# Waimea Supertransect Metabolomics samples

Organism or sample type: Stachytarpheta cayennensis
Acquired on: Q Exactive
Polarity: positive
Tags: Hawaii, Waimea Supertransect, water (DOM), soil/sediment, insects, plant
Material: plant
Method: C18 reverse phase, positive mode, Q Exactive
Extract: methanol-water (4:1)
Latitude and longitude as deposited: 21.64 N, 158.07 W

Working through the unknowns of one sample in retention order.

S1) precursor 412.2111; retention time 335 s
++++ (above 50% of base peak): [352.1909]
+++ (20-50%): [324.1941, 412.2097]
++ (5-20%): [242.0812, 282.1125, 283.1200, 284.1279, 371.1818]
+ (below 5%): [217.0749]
Tentative formulas, best first: C24H30NO5+, score 0.58. Under C24H30NO5+: main product ions: 352.1909 C22H26NO3+, 284.1279 C17H18NO3+, 282.1125 C17H16NO3+, 242.0812 C14H12NO3+. Precursor loses C2H4O2 to 352.1909.

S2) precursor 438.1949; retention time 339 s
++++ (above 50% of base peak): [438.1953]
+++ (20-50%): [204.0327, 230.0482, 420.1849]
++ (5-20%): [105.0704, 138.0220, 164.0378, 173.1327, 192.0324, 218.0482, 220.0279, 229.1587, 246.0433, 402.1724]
Tentative formulas, best first: C22H32NO6S+, score 0.61; C25H29ClN3O2+, score 0.28; C24H29N3O3P+, score 0.08. Top candidate: [M+H]+ of C22H31NO6S. Under C22H32NO6S+: assigned ions: 420.1849 C22H30NO5S+, 246.0433 C9H12NO5S+, 230.0482 C9H12NO4S+, 229.1587 C16H21O+, 220.0279 C7H10NO5S+, 218.0482 C8H12NO4S+, 204.0327 C7H10NO4S+, 192.0324 C6H10NO4S+, 173.1327 C13H17+, 164.0378 C5H10NO3S+, 138.0220 C3H8NO3S+, 105.0704 C8H9+. Precursor loses H2O to 420.1849.

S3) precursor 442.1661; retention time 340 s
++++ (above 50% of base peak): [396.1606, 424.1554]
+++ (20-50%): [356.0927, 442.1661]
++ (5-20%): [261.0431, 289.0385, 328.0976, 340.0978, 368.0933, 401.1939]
Tentative formulas, best first: C27H24NO5+, score 0.84. Under C27H24NO5+: main product ions: 424.1554 C27H22NO4+, 396.1606 C26H22NO3+, 368.0933 C23H14NO4+, 356.0927 C22H14NO4+, 340.0978 C22H14NO3+, 328.0976 C21H14NO3+. Precursor loses H2O to 424.1554, CH2O2 to 396.1606.

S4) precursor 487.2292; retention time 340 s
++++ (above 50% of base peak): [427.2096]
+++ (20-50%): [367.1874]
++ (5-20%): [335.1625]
Tentative formulas, best first: C22H35N2O10+, score 0.47. Precursor loses C2H4O2 to 427.2096.

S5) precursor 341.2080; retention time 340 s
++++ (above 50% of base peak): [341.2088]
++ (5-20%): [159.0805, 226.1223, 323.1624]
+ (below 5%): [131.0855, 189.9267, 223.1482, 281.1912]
Best ion formula, uncertain: C20H30NaO3+. This ion alone may not settle the call. Estimated probability 0.62.
Peak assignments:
341.2088 precursor
281.1912 C20H25O+ (H5NaO2 lost)
223.1482 C17H19+ (C3H11NaO3 lost)
159.0805 C11H11O+ (C9H19NaO2 lost)
131.0855 C10H11+

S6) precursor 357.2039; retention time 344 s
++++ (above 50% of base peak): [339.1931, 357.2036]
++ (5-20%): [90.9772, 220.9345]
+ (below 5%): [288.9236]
Best ion formula, uncertain: C20H30NaO4+. Estimated probability 0.58.
Peak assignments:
357.2036 precursor
339.1931 C20H28NaO3+ (H2O lost)

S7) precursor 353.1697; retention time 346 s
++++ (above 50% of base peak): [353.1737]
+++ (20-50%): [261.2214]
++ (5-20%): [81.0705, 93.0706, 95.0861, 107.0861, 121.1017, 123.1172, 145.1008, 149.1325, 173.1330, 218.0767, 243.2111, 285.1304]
Small ions: 173.1330 C13H17+, 149.1325 C11H17+, 123.1172 C9H15+, 121.1017 C9H13+, 107.0861 C8H11+, 95.0861 C7H11+, 93.0706 C7H9+, 81.0705 C6H9+.

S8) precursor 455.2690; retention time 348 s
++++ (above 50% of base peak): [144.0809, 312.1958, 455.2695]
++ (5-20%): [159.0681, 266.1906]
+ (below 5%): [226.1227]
Best ion formula, uncertain: C30H35N2O2+. Estimated probability 0.74.
Peak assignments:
455.2695 precursor
312.1958 C20H26NO2+ (C10H9N lost)
266.1906 C19H24N+ (C11H11NO2 lost)
226.1227 C15H16NO+
159.0681 C10H9NO+•
144.0809 C10H10N+

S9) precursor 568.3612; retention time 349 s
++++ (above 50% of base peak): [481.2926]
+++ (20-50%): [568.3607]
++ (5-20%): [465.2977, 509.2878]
Likely the lipid LDGTS 22:6 (C32H51NO6, [M+Na]+). This ion alone may not settle the call. Estimated probability 0.74.
Peak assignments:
568.3607 precursor
509.2878 C29H42NaO6+ (C3H9N lost)
481.2926 C28H42NaO5+ (C4H9NO lost)
465.2977 C28H42NaO4+ (C4H9NO2 lost)

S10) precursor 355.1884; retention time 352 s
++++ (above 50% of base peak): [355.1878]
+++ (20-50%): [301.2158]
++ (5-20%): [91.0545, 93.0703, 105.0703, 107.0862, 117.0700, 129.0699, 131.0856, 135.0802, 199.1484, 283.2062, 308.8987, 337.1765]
Likely formula C20H28O4 ([M+Na]+, ion C20H28NaO4+). Estimated probability 0.77.
Peak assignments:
355.1878 precursor
199.1484 C15H19+ (C5H9NaO4 lost)
135.0802 C9H11O+
131.0856 C10H11+
129.0699 C10H9+
117.0700 C9H9+
107.0862 C8H11+
105.0703 C8H9+
93.0703 C7H9+
91.0545 C7H7+

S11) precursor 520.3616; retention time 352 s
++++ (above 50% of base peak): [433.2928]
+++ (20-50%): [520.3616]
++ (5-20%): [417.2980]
Best ion formula, uncertain: C28H51NNaO6+. A better scan would help confirm this. Estimated probability 0.68.
Peak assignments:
520.3616 precursor
433.2928 C24H42NaO5+ (C4H9NO lost)
417.2980 C24H42NaO4+ (C4H9NO2 lost)

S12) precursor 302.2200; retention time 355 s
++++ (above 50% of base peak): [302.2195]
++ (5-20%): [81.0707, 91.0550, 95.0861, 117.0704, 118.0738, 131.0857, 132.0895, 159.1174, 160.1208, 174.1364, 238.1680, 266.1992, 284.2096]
Composition C20H29O2+; not identified further. The selected precursor is its M+1 isotope peak.

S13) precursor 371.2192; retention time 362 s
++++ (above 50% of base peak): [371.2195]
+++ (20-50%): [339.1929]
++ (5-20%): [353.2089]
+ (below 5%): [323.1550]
Best ion formula, uncertain: C21H32NaO4+. Estimated probability 0.72.
Peak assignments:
371.2195 precursor
353.2089 C21H30NaO3+ (H2O lost)
339.1929 C20H28NaO3+ (CH4O lost)

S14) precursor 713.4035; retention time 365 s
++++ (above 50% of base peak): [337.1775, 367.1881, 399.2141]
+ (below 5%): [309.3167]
Tentative formulas, best first: C42H58NaO8+, score 0.28.

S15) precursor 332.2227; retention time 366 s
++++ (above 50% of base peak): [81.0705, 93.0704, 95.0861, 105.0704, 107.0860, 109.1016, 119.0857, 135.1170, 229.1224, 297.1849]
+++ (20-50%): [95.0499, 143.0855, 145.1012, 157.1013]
Best ion formula, uncertain: C20H30NO3+. Estimated probability 0.62.
Peak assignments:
297.1849 C20H25O2+ (H2O + NH3 lost)
229.1224 C15H17O2+ (C5H13NO lost)
157.1013 C12H13+ (C8H17NO3 lost)
145.1012 C11H13+ (C9H17NO3 lost)
143.0855 C11H11+ (C9H19NO3 lost)
135.1170 C10H15+ (C10H15NO3 lost)
119.0857 C9H11+
109.1016 C8H13+
107.0860 C8H11+
105.0704 C8H9+
95.0861 C7H11+
95.0499 C6H7O+
93.0704 C7H9+
81.0705 C6H9+

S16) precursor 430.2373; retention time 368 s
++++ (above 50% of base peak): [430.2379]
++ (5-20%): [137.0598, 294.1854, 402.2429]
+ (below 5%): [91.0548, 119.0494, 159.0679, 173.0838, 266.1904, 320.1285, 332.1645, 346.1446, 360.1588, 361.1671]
Tentative formulas, best first: C20H36N3O5S+, score 0.38. Precursor loses CO to 402.2429. Small ions: 91.0548 C7H7+. Often a marker: 91.0548 (benzyl or tropylium); isomers are possible.

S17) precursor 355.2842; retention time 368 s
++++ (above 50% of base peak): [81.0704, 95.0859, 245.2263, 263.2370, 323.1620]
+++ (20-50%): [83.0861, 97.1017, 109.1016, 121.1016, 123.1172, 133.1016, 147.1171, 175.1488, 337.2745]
Composition C21H39O4+; not identified further. Estimated probability 1.00.
Peak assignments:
337.2745 C21H37O3+ (H2O lost)
263.2370 C18H31O+ (C3H8O3 lost)
245.2263 C18H29+ (C3H10O4 lost)
175.1488 C13H19+ (C8H20O4 lost)
147.1171 C11H15+
133.1016 C10H13+
123.1172 C9H15+
121.1016 C9H13+
109.1016 C8H13+
97.1017 C7H13+
95.0859 C7H11+
83.0861 C6H11+
81.0704 C6H9+

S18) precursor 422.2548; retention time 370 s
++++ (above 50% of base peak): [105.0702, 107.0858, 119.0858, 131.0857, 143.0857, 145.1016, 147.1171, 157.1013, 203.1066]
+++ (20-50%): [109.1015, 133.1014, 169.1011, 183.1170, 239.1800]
Best ion formula, uncertain: C23H36NO6+. This ion alone may not settle the call. Estimated probability 0.65.
Peak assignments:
239.1800 C18H23+ (C5H13NO6 lost)
203.1066 C13H15O2+
183.1170 C14H15+
169.1011 C13H13+
157.1013 C12H13+
147.1171 C11H15+
145.1016 C11H13+
143.0857 C11H11+
133.1014 C10H13+
131.0857 C10H11+
119.0858 C9H11+
109.1015 C8H13+
107.0858 C8H11+
105.0702 C8H9+

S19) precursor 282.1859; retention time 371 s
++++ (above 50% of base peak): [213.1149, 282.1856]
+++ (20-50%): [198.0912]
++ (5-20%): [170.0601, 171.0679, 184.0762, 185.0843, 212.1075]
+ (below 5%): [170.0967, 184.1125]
Likely formula C19H23NO ([M+H]+, ion C19H24NO+). Estimated probability 0.73.
Peak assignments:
282.1856 precursor
213.1149 C14H15NO+•
212.1075 C14H14NO+ (C5H10 lost)
198.0912 C13H12NO+ (C6H12 lost)
185.0843 C12H11NO+•
184.1125 C13H14N+ (C6H10O lost)
184.0762 C12H10NO+ (C7H14 lost)
171.0679 C11H9NO+•
170.0967 C12H12N+ (C7H12O lost)
170.0601 C11H8NO+ (C8H16 lost)

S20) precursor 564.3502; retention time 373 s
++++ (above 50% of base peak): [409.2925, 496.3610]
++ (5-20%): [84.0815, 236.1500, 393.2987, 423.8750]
Tentative formulas, best first: C29H51NNaO8+, score 0.13. Small ions: 84.0815 C5H10N+.

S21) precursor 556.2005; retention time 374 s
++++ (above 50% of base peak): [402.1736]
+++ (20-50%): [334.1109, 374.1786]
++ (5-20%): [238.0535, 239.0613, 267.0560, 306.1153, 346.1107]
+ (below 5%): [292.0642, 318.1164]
Tentative formulas, best first: C29H34NO8S+, score 0.62. Top candidate: [M+H]+ of C29H33NO8S. Under C29H34NO8S+: fragments: 402.1736 C22H28NO4S+, 374.1786 C21H28NO3S+, 346.1107 C18H20NO4S+, 334.1109 C17H20NO4S+, 318.1164 C17H20NO3S+, 292.0642 C14H14NO4S+, 238.0535 C11H12NO3S+.

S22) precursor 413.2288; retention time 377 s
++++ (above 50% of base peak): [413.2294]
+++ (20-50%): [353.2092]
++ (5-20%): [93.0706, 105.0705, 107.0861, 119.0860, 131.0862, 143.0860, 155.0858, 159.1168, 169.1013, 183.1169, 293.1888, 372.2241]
Best ion formula, uncertain: C23H34NaO5+. Estimated probability 0.62.
Possible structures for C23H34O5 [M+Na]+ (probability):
CC(=O)OCC12CCC(OC(C)=O)CC1=CCC1C2CCC2(C)C(O)CCC12 0.17
CC(=O)OC1CCC2(CO)C(=CCC3C2CCC2(C)C(OC(C)=O)CCC32)C1 0.08
CC=C1C(C2(C)CCCC(C)(C)C2)=CCC2C(OC(C)=O)OC(OC(C)=O)C12 0.07
other 0.68
Peak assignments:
413.2294 precursor
353.2092 C21H30NaO3+ (C2H4O2 lost)
293.1888 C19H26NaO+ (C4H8O4 lost)
183.1169 C14H15+
169.1013 C13H13+
159.1168 C12H15+
155.0858 C12H11+
143.0860 C11H11+
131.0862 C10H11+
119.0860 C9H11+
107.0861 C8H11+
105.0705 C8H9+
93.0706 C7H9+

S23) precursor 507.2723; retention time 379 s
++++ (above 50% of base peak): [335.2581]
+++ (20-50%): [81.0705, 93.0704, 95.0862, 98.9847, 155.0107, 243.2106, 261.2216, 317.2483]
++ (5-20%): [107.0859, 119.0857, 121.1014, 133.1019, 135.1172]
Likely the lipid LPG 18:3 (C24H43O9P, [M+H]+). Estimated probability 0.77.
Peak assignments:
335.2581 C21H35O3+ (C3H9O6P lost)
317.2483 C21H33O2+ (C3H11O7P lost)
261.2216 C18H29O+
243.2106 C18H27+
155.0107 C3H8O5P+
135.1172 C10H15+
133.1019 C10H13+
121.1014 C9H13+
119.0857 C9H11+
107.0859 C8H11+
98.9847 H4O4P+
95.0862 C7H11+
93.0704 C7H9+
81.0705 C6H9+

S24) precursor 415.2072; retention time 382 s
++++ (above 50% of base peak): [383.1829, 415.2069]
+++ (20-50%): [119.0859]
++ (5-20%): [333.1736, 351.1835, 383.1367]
Precursor loses CH4O to 383.1829. Small ions: 119.0859 C9H11+.

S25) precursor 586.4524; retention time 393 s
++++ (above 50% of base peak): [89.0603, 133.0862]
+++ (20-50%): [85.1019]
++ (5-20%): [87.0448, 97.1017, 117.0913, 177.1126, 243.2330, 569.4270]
Tentatively CCCCCCCCCCCOCCOCCOCCOCCOCCOCCOCCOCCOCCO or a related isomer (C29H60O10, [M+NH4]+). Class: Organooxygen compounds. Estimated probability 0.70.
Possible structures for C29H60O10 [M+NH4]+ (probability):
CCCCCCCCCCCOCCOCCOCCOCCOCCOCCOCCOCCOCCO 0.70
other 0.30
Peak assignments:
569.4270 C29H61O10+ (NH3 lost)
243.2330 C15H31O2+
177.1126 C8H17O4+
133.0862 C6H13O3+
117.0913 C6H13O2+
97.1017 C7H13+
89.0603 C4H9O2+
87.0448 C4H7O2+
85.1019 C6H13+

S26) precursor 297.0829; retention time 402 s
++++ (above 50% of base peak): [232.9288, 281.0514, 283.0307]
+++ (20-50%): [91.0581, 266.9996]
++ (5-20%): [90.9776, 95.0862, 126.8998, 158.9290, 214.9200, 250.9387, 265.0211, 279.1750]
Likely siloxane background ion. A better scan would help confirm this. Estimated probability 0.93.

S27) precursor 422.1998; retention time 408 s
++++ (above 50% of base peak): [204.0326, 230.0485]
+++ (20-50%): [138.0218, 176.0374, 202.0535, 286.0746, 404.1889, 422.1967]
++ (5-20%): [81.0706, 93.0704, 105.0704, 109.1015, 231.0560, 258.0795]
Likely formula C22H31NO5S ([M+H]+, ion C22H32NO5S+). Class: Macrolides and analogues. Estimated probability 0.88.
Possible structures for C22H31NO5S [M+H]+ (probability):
Latrunculin, CC1=CC(=O)OC2CC(CCC(C)C=CC=CCC1)OC(O)(C1CSC(=O)N1)C2 0.46
CC1=CC(=O)OC2CC(CCC(C)CC#CCCC1)OC(O)(C1CSC(=O)N1)C2 0.04
other 0.50
Peak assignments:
422.1967 precursor
404.1889 C22H30NO4S+ (H2O lost)
286.0746 C12H16NO5S+ (C10H16 lost)
258.0795 C11H16NO4S+ (C11H16O lost)
230.0485 C9H12NO4S+ (C13H20O lost)
204.0326 C7H10NO4S+
202.0535 C8H12NO3S+
176.0374 C6H10NO3S+
138.0218 C3H8NO3S+
109.1015 C8H13+
105.0704 C8H9+
93.0704 C7H9+
81.0706 C6H9+

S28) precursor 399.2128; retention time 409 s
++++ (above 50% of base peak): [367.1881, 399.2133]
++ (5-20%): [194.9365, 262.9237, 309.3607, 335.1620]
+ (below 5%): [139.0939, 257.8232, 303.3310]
Tentative formulas, best first: C19H31N2O7+, score 0.14. Precursor loses CH4O to 367.1881.

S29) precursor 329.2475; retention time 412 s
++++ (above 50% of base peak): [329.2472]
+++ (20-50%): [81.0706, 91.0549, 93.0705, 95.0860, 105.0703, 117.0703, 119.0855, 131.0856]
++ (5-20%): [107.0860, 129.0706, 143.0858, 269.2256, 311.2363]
Likely the lipid FA 22:5;O (C22H34O3, [M+H-H2O]+). Estimated probability 0.79.
Peak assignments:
329.2472 precursor
143.0858 C11H11+ (C11H22O2 lost)
131.0856 C10H11+ (C12H22O2 lost)
129.0706 C10H9+
119.0855 C9H11+
117.0703 C9H9+
107.0860 C8H11+
105.0703 C8H9+
95.0860 C7H11+
93.0705 C7H9+
91.0549 C7H7+
81.0706 C6H9+
